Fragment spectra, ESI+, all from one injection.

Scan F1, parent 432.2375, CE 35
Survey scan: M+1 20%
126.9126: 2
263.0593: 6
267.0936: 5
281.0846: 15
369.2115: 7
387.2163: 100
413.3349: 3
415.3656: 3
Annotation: Mass differences fit CH3NO to 387.2163. Ranked ion formulas (unconfirmed): C24H34NO6+, score 0.16. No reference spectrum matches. Retention 72.8 min.

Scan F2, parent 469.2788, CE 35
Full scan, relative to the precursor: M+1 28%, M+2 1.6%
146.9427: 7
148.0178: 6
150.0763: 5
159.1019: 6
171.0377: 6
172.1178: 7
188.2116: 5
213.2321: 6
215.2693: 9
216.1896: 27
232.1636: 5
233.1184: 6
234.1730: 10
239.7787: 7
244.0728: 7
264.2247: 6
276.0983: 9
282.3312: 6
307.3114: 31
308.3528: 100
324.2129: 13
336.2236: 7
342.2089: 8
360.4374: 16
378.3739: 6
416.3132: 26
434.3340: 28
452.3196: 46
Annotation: No formula scored well. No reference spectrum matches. Retention 73.2 min.

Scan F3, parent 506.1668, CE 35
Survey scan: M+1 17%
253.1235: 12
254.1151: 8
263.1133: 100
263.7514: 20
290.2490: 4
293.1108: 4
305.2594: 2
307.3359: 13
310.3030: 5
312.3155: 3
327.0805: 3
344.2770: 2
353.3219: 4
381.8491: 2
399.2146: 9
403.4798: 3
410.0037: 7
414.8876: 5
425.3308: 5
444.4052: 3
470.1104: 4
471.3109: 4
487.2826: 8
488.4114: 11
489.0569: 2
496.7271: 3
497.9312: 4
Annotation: Ranked ion formulas (unconfirmed): C24H28NO11+, score 0.20. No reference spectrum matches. Retention 73.3 min.

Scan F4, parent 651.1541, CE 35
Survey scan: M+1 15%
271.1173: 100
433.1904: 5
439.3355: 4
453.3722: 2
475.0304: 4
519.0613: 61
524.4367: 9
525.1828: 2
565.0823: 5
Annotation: Ranked ion formulas (unconfirmed): C23H32N4O16P+, score 0.11. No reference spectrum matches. Retention 73.3 min.

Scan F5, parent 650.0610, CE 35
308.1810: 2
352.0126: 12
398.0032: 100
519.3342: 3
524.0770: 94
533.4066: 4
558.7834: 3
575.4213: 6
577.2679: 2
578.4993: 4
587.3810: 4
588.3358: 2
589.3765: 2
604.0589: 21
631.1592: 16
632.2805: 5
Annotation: Ranked ion formulas (unconfirmed): C18H26N3O19P2+, score 0.09. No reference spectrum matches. The spectrum may be mixed. Retention 73.4 min.

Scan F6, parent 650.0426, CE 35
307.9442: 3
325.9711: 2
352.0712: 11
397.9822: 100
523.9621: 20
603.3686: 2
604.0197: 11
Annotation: Reads as inorganic or metal-containing ion. Estimated probability 0.65. The spectrum may be mixed. Retention 73.5 min.

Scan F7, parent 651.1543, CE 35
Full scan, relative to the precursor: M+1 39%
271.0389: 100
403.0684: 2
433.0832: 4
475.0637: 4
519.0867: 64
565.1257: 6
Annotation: Ranked ion formulas (unconfirmed): C21H37N2O17P2+, score 0.10. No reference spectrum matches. Retention 73.8 min.

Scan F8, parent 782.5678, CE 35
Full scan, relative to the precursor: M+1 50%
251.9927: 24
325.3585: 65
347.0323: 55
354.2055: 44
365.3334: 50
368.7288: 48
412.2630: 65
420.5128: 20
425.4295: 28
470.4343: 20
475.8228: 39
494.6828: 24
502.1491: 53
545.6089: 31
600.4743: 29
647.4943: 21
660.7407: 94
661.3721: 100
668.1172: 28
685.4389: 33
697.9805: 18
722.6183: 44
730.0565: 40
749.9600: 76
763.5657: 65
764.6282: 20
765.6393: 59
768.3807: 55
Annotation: Ion formula probably C44H81NO8P+. This scan alone may not settle the call. Some main peaks are unassigned, so the spectrum may be mixed. Retention 73.8 min.

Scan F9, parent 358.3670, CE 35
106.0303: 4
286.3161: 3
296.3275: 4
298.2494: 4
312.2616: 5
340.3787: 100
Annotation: Ion formula probably C22H48NO2+. This scan alone may not settle the call. Some main peaks are unassigned, so the spectrum may be mixed. Retention 73.8 min.

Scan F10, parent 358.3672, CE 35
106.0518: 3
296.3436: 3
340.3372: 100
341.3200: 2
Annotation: Ion formula probably C22H48NO2+. This scan alone may not settle the call. Some main peaks are unassigned, so the spectrum may be mixed. Retention 73.8 min.

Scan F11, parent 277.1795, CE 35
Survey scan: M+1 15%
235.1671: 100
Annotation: Ion formula probably C17H25O3+. This scan alone may not settle the call. Retention 74.0 min.

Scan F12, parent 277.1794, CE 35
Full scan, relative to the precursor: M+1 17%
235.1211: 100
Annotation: Ion formula probably C17H25O3+. This scan alone may not settle the call. Some main peaks are unassigned, so the spectrum may be mixed. Retention 74.0 min.

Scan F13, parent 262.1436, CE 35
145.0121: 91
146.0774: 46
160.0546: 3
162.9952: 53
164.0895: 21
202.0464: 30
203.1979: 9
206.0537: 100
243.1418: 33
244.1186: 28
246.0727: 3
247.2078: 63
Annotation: Ion formula probably C15H20NO3+. This scan alone may not settle the call. Some main peaks are unassigned, so the spectrum may be mixed. Retention 74.0 min.

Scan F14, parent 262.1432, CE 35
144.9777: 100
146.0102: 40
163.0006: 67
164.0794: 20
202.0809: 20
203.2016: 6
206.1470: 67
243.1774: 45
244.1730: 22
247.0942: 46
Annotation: Ion formula probably C15H20NO3+. This scan alone may not settle the call. Some main peaks are unassigned, so the spectrum may be mixed. Retention 74.1 min.

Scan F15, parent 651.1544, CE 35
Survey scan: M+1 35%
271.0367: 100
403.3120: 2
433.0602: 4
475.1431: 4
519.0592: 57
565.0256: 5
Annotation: Ranked ion formulas (unconfirmed): C27H32NaO17+, score 0.47. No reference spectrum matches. Retention 74.2 min.

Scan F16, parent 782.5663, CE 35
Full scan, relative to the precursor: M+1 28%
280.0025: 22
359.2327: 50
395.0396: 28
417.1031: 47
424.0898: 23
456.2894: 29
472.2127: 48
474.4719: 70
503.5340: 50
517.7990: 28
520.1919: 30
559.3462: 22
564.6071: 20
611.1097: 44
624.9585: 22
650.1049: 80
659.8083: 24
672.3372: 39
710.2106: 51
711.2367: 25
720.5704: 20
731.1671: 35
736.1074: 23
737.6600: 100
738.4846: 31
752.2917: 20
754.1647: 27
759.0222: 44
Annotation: Ion formula probably C44H81NO8P+. This scan alone may not settle the call. Some main peaks are unassigned, so the spectrum may be mixed. Retention 74.2 min.

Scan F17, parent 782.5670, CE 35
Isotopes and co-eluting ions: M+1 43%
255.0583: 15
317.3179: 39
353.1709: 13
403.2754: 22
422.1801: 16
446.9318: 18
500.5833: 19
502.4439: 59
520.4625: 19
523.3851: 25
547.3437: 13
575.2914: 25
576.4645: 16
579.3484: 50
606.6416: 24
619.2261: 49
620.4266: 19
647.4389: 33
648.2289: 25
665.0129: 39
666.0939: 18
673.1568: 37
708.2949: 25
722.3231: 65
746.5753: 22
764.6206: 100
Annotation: Ion formula probably C44H81NO8P+. This scan alone may not settle the call. Some main peaks are unassigned, so the spectrum may be mixed. Retention 74.2 min.

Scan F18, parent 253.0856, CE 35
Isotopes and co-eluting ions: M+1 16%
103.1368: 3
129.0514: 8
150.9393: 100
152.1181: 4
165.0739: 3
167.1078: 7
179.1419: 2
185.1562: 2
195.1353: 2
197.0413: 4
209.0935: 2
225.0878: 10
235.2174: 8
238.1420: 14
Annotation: Ion formula probably C16H13O3+. This scan alone may not settle the call. Some main peaks are unassigned, so the spectrum may be mixed. Retention 74.3 min.

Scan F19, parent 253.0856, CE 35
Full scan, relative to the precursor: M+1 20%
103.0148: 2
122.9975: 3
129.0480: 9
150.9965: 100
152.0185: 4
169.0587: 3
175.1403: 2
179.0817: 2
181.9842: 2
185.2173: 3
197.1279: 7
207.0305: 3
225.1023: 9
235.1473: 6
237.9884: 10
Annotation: Ion formula probably C16H13O3+. This scan alone may not settle the call. Some main peaks are unassigned, so the spectrum may be mixed. Retention 74.4 min.

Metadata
Listed for the study as a whole: Petroselinum crispum, blank sample
Acquired on: LTQ-FT (Thermo Fisher Scientific)
This injection: tissue: shoot; organism: Petroselinum crispum; treatment: greenhouse grown, 15N labeled; cultivar: Paramount
Title: LC-MS analysis of parsley
